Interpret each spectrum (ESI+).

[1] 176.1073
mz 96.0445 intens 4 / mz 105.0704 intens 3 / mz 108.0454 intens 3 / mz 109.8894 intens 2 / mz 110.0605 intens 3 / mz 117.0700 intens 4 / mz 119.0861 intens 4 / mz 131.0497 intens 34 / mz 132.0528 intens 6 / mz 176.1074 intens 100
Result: Ion C11H14NO+, likely [M+H]+ of C11H13NO; structure open. Confidence 0.85. Eluted at 208 s.
Chance of each structure for C11H13NO [M+H]+: N,N-dimethyl-3-phenylprop-2-enamide, CN(C)C(=O)C=Cc1ccccc1: 0.31 | something else: 0.69
Peaks: 176.1074 = C11H14NO+ precursor | 131.0497 = C9H7O+ (C2H7N lost) | 119.0861 = C9H11+ (C2H3NO lost) | 117.0700 = C9H9+ (C2H5NO lost) | 110.0605 = C6H8NO+ (C5H6 lost) | 108.0454 = C6H6NO+ (C5H8 lost) | 105.0704 = C8H9+ (C3H5NO lost) | 96.0445 = C5H6NO+ (C6H8 lost)

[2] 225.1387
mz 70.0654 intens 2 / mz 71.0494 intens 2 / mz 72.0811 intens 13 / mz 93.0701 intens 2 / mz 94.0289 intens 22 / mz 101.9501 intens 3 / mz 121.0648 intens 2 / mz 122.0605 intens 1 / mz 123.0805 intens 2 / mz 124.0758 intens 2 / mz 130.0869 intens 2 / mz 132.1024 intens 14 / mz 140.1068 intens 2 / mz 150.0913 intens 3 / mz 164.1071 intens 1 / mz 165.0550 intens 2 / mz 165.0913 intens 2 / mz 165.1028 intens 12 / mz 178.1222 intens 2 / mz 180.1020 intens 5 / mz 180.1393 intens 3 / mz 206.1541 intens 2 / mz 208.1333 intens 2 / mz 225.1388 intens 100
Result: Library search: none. No confident formula. By mass alone: 132.1024 C6H14NO2+, 93.0701 C7H9+, 72.0811 C4H10N+. Eluted at 209 s.

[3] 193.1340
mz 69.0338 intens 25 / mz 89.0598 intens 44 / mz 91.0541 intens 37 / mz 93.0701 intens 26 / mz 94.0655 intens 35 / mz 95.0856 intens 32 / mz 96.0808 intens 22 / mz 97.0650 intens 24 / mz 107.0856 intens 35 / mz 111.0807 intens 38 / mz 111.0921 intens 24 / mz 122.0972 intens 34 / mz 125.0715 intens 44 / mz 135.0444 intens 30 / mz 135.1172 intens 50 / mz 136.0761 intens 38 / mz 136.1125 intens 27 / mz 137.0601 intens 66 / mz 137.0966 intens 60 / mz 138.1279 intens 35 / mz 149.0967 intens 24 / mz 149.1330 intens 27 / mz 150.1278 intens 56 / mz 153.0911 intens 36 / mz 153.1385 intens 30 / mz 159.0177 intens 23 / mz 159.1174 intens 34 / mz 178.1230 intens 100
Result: Best ion formula, uncertain: C11H17N2O+. Confidence 0.56. Eluted at 209 s.
Peaks: 150.1278 = C10H16N+ (HNCO lost) | 149.0967 = C10H13O+ (CH4N2 lost) | 138.1279 = C9H16N+ (C2HNO lost) | 137.0966 = C9H13O+ (C2H4N2 lost) | 136.1125 = C9H14N+ (C2H3NO lost) | 136.0761 = C8H10NO+ (C3H7N lost) | 135.1172 = C10H15+ (CH2N2O lost) | 125.0715 = C6H9N2O+ (C5H8 lost) | 122.0972 = C8H12N+ (C3H5NO lost) | 111.0921 = C6H11N2+ (C5H6O lost) | 111.0807 = C7H11O+ (C4H6N2 lost) | 107.0856 = C8H11+ (C3H6N2O lost) | 97.0650 = C6H9O+ (C5H8N2 lost) | 96.0808 = C6H10N+ (C5H7NO lost) | 95.0856 = C7H11+ (C4H6N2O lost) | 94.0655 = C6H8N+ (C5H9NO lost) | 93.0701 = C7H9+ | 91.0541 = C7H7+ | 69.0338 = C4H5O+

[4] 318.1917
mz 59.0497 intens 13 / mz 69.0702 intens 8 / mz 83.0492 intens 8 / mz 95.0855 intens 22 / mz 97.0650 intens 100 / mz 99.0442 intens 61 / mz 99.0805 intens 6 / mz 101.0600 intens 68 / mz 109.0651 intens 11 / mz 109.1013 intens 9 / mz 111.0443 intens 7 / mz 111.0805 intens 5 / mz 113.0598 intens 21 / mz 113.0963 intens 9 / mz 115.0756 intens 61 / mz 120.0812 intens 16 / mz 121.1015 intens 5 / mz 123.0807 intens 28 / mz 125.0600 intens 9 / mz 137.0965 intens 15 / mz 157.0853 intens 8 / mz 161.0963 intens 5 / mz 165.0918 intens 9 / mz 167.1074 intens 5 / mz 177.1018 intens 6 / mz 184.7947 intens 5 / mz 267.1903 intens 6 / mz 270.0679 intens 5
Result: Ion C15H28NO6+, likely [M+NH4]+ of C15H24O6; structure open. Confidence 0.89. Eluted at 209 s.
Chance of each structure for C15H24O6 [M+NH4]+: CC=COC1C(C2COC(C)(C)O2)OC2OC(C)(C)OC21: 0.11 | something else: 0.89
Peaks: 167.1074 = C10H15O2+ | 165.0918 = C10H13O2+ | 161.0963 = C11H13O+ | 137.0965 = C9H13O+ | 125.0600 = C7H9O2+ | 123.0807 = C8H11O+ | 121.1015 = C9H13+ | 115.0756 = C6H11O2+ | 113.0963 = C7H13O+ | 113.0598 = C6H9O2+ | 111.0805 = C7H11O+ | 111.0443 = C6H7O2+ | 109.1013 = C8H13+ | 109.0651 = C7H9O+ | 101.0600 = C5H9O2+ | 99.0805 = C6H11O+ | 99.0442 = C5H7O2+ | 97.0650 = C6H9O+ | 95.0855 = C7H11+ | 83.0492 = C5H7O+ | 69.0702 = C5H9+ | 59.0497 = C3H7O+

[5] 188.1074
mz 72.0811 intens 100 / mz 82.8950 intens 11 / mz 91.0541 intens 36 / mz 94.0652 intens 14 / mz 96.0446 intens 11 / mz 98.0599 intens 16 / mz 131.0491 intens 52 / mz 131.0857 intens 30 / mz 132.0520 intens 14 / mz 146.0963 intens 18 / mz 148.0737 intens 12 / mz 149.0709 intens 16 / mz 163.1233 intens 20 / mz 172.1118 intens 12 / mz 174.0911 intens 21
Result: Best ion formula, uncertain: C12H14NO+. Confidence 0.85. Eluted at 210 s.
Peaks: 174.0911 = C11H12NO+ (CH2 lost) | 146.0963 = C10H12N+ (C2H2O lost) | 131.0857 = C10H11+ (C2H3NO lost) | 131.0491 = C9H7O+ (C3H7N lost) | 98.0599 = C5H8NO+ (C7H6 lost) | 96.0446 = C5H6NO+ (C7H8 lost) | 94.0652 = C6H8N+ (C6H6O lost) | 91.0541 = C7H7+ (C5H7NO lost) | 72.0811 = C4H10N+

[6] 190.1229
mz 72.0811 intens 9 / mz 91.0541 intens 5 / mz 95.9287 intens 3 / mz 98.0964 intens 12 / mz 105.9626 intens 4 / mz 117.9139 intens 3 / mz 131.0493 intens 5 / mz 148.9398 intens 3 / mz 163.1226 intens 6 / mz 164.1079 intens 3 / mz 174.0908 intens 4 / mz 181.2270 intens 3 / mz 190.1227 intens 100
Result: Ion C12H16NO+, likely [M+H]+ of C12H15NO; structure open. Confidence 0.87. Eluted at 211 s.
Peaks: 190.1227 = C12H16NO+ precursor | 174.0908 = C11H12NO+ (CH4 lost) | 164.1079 = C10H14NO+ (C2H2 lost) | 131.0493 = C9H7O+ (C3H9N lost) | 98.0964 = C6H12N+ (C6H4O lost) | 91.0541 = C7H7+ (C5H9NO lost) | 72.0811 = C4H10N+

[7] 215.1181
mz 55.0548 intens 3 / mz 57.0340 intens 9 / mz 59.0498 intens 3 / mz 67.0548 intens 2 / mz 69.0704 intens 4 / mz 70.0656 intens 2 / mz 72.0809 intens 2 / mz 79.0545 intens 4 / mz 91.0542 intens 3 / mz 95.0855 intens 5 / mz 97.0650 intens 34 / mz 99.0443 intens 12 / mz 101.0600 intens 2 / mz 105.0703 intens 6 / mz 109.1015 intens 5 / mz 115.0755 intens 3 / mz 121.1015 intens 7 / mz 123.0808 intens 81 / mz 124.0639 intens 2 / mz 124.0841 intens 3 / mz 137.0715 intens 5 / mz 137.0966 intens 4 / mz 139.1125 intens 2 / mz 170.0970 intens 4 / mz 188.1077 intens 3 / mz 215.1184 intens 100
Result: Ion C13H15N2O+, likely [M+H]+ of C13H14N2O; structure open. Confidence 0.72. Eluted at 211 s.
Peaks: 215.1184 = C13H15N2O+ precursor | 188.1077 = C12H14NO+ (HCN lost) | 170.0970 = C12H12N+ (CH3NO lost) | 137.0966 = C9H13O+ (C4H2N2 lost) | 137.0715 = C7H9N2O+ (C6H6 lost) | 123.0808 = C8H11O+ (C5H4N2 lost) | 121.1015 = C9H13+ (C4H2N2O lost) | 105.0703 = C8H9+ | 97.0650 = C6H9O+ | 95.0855 = C7H11+ | 79.0545 = C6H7+ | 69.0704 = C5H9+ | 57.0340 = C3H5O+

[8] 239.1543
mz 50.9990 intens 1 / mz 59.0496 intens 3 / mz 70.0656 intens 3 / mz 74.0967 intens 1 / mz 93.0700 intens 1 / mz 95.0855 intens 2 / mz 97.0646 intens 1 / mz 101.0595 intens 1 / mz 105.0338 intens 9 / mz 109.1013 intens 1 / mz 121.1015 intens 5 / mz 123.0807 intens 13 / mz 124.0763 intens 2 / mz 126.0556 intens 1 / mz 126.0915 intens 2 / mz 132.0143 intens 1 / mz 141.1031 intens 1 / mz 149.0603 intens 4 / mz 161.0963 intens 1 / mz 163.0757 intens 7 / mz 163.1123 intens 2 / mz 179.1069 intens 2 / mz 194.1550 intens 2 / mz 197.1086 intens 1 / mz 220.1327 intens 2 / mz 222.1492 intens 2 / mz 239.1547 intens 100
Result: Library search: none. No confident formula. Precursor loses C3H6 to 197.1086. By mass alone: 109.1013 C8H13+, 95.0855 C7H11+, 93.0700 C7H9+, 74.0967 C4H12N+, 70.0656 C4H8N+, 59.0496 C3H7O+. Commonly read as 70.0656 (proline immonium), though other structures fit. Eluted at 212 s.

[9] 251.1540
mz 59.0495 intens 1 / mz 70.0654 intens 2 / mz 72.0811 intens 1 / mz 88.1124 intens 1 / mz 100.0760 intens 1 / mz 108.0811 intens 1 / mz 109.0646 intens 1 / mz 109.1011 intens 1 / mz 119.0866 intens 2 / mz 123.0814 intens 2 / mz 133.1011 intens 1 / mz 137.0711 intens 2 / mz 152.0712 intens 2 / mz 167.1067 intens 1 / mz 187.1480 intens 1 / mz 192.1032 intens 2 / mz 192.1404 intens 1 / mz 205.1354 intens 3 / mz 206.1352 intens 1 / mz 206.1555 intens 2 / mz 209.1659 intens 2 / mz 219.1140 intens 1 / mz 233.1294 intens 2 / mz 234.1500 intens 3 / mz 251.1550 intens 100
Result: Best ion formula, uncertain: C17H19N2+. This scan alone may not settle the call. Eluted at 212 s.

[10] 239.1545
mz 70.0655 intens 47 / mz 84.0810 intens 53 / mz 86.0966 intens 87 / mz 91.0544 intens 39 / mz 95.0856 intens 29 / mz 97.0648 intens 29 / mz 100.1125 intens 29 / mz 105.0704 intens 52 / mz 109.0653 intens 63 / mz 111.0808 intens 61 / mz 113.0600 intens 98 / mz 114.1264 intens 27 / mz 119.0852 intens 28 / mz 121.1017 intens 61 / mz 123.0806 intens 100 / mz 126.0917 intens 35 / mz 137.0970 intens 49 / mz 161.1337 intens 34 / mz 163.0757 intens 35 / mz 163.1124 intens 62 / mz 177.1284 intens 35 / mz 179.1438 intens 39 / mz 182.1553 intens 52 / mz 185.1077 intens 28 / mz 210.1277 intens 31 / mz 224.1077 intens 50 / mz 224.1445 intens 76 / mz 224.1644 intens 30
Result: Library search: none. No confident formula. By mass alone: 105.0704 C8H9+, 100.1125 C6H14N+, 95.0856 C7H11+, 91.0544 C7H7+, 86.0966 C5H12N+. Commonly read as 91.0544 (benzyl or tropylium), 86.0966 (leucine or isoleucine immonium), though other structures fit. Eluted at 213 s.

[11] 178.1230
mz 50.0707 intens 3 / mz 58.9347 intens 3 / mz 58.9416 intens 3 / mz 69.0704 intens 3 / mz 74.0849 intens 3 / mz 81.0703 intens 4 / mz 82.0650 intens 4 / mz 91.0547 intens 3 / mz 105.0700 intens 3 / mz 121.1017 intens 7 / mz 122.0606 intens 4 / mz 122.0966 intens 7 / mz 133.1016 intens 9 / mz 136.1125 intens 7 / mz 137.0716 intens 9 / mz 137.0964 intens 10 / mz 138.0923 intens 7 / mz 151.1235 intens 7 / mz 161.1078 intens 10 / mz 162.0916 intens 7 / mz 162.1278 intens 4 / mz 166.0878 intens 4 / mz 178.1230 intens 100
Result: Best ion formula, uncertain: C11H16NO+. Confidence 0.68. Eluted at 214 s.
Peaks: 178.1230 = C11H16NO+ precursor | 162.0916 = C10H12NO+ (CH4 lost) | 138.0923 = C8H12NO+ (C3H4 lost) | 137.0964 = C9H13O+ (C2H3N lost) | 136.1125 = C9H14N+ (C2H2O lost) | 133.1016 = C10H13+ (CH3NO lost) | 122.0966 = C8H12N+ (C3H4O lost) | 122.0606 = C7H8NO+ (C4H8 lost) | 121.1017 = C9H13+ (C2H3NO lost) | 105.0700 = C8H9+ (C3H7NO lost) | 91.0547 = C7H7+ (C4H9NO lost) | 82.0650 = C5H8N+ (C6H8O lost) | 81.0703 = C6H9+ (C5H7NO lost) | 69.0704 = C5H9+

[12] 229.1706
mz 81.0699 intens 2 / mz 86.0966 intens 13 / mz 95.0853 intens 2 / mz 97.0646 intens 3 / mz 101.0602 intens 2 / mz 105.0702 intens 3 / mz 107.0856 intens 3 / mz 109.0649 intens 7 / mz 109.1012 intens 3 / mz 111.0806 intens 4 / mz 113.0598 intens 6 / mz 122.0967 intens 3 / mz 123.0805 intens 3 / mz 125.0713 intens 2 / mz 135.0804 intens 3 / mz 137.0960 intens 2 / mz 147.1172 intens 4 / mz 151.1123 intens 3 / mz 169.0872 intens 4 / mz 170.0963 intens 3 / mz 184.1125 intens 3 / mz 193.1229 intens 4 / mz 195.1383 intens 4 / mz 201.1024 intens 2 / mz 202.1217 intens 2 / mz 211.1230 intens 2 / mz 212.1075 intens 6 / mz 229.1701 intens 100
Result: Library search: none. No confident formula. Precursor loses C2H7N to 184.1125, C3H9N to 170.0963. By mass alone: 147.1172 C11H15+, 122.0967 C8H12N+, 109.1012 C8H13+, 107.0856 C8H11+, 105.0702 C8H9+, 81.0699 C6H9+. Eluted at 215 s.

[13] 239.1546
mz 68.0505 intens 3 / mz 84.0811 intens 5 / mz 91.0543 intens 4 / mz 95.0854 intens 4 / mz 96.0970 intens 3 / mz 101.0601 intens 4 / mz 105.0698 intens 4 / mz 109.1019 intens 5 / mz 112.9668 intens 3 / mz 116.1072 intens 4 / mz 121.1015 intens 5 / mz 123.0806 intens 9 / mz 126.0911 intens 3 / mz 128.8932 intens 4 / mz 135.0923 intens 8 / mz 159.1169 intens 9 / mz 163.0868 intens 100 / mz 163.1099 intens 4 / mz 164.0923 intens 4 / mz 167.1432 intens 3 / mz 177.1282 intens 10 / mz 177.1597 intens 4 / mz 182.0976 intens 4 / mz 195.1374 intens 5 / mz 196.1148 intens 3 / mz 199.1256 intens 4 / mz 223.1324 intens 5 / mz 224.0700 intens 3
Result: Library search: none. No confident formula. By mass alone: 159.1169 C12H15+, 135.0923 C8H11N2+, 121.1015 C9H13+. Eluted at 216 s.

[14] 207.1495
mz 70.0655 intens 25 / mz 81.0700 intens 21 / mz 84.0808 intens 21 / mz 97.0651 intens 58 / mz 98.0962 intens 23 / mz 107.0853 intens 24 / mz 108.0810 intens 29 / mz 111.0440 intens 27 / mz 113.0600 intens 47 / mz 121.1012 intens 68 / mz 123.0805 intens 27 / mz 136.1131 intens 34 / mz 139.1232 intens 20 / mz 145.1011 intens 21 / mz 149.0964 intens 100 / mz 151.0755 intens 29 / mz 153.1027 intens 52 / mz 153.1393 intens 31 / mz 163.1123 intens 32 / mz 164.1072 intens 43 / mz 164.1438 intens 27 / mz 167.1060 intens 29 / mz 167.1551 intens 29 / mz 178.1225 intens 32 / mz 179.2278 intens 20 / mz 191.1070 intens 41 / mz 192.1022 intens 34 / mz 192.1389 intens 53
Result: The ion is C12H19N2O+. This scan alone may not settle the call. Confidence 0.95. Eluted at 218 s.
Peaks: 178.1225 = C11H16NO+ (CH3N lost) | 164.1438 = C11H18N+ (HNCO lost) | 164.1072 = C10H14NO+ (C2H5N lost) | 163.1123 = C11H15O+ (CH4N2 lost) | 153.1393 = C9H17N2+ (C3H2O lost) | 153.1027 = C8H13N2O+ (C4H6 lost) | 149.0964 = C10H13O+ (C2H6N2 lost) | 145.1011 = C11H13+ (CH6N2O lost) | 139.1232 = C8H15N2+ (C4H4O lost) | 136.1131 = C9H14N+ (C3H5NO lost) | 123.0805 = C8H11O+ (C4H8N2 lost) | 121.1012 = C9H13+ (C3H6N2O lost) | 108.0810 = C7H10N+ (C5H9NO lost) | 107.0853 = C8H11+ | 98.0962 = C6H12N+ | 97.0651 = C6H9O+ | 84.0808 = C5H10N+ | 81.0700 = C6H9+ | 70.0655 = C4H8N+

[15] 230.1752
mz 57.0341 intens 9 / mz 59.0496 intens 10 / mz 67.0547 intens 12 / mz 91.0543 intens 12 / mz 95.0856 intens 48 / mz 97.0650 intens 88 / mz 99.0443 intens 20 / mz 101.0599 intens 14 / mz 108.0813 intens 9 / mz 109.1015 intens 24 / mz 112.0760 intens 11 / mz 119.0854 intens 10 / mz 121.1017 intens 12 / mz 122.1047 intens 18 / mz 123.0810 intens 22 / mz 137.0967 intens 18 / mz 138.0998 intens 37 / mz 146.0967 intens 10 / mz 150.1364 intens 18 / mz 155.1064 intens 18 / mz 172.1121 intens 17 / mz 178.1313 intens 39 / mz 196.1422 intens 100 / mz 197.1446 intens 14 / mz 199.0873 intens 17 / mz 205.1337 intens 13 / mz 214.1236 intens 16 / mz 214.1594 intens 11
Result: Ion C12H24NO3+, likely [M+NH4]+ of C12H20O3; structure open. Confidence 0.90. Eluted at 221 s.
Peaks: 155.1064 = C9H15O2+ (C3H9NO lost) | 137.0967 = C9H13O+ (C3H11NO2 lost) | 123.0810 = C8H11O+ | 121.1017 = C9H13+ | 119.0854 = C9H11+ | 109.1015 = C8H13+ | 101.0599 = C5H9O2+ | 99.0443 = C5H7O2+ | 97.0650 = C6H9O+ | 95.0856 = C7H11+ | 91.0543 = C7H7+ | 67.0547 = C5H7+ | 59.0496 = C3H7O+ | 57.0341 = C3H5O+

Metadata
Sample origin: Homo sapiens
Acquired on: Q Exactive
Study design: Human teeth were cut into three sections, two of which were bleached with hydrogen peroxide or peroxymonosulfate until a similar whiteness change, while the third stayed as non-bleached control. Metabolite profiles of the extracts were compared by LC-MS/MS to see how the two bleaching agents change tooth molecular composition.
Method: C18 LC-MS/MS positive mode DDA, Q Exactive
Treatment: hydrogen peroxide bleaching
Material: tooth crown (enamel and dentin)
Study: phase 3 300 human teeth samples
